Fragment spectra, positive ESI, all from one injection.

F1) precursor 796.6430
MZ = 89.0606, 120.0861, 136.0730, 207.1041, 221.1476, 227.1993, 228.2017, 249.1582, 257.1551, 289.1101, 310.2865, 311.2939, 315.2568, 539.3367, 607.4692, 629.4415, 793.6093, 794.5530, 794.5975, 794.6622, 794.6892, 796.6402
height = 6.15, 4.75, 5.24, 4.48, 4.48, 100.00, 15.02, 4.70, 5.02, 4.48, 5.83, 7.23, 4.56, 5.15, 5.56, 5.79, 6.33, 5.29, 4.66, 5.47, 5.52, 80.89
label = -, -, -, -, -, C14H27O2+, -, -, -, -, -, C20H39O2+, -, -, C40H63O4+ loss of C10H23NO2, -, -, -, -, -, -, C50H86NO6+ precursor
-> Ion formula probably C50H86NO6+. Confidence 0.57. Retention 11.0 min.

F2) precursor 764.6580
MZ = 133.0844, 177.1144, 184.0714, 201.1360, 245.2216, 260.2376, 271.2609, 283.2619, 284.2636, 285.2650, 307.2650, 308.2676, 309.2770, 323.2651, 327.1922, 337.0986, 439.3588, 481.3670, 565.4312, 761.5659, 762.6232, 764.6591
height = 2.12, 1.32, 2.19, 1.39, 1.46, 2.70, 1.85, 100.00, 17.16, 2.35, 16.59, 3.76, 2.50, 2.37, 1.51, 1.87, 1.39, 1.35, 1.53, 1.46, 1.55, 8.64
label = -, -, -, -, -, -, -, C18H35O2+, -, -, -, -, -, -, -, -, -, -, -, -, -, C43H90NO9+ precursor
-> Ion formula probably C43H90NO9+. Confidence 0.66. Retention 11.1 min.
Chance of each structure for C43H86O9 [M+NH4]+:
CCCCCCCCCCCCCCCC(=O)OCCOCCOCCOCCOCCOCCOCCOCCCCCCCCCCCCC 0.48
none of these 0.52

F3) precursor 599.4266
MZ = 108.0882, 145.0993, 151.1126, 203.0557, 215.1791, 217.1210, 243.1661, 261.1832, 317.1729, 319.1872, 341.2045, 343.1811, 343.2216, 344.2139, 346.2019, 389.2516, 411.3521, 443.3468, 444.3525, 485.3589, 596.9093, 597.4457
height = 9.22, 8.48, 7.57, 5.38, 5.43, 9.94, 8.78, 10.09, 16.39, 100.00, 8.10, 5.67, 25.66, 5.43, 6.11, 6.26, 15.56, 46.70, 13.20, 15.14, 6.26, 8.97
label = -, -, -, -, C16H23+, C14H17O2+, -, C17H25O2+, -, C17H28NaO4+, -, -, C20H32NaO3+, -, -, -, -, C27H48NaO3+ loss of C8H12O3, -, -, -, -
-> Ion formula probably C35H60NaO6+. Retention 11.1 min.

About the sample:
Organism: Homo sapiens
Mass spectrometer: maXis
Study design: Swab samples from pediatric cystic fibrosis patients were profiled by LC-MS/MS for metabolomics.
Method: maXis LC-MS/MS
Clinical group: pediatric cystic fibrosis
Dataset: Pediatric CF samples
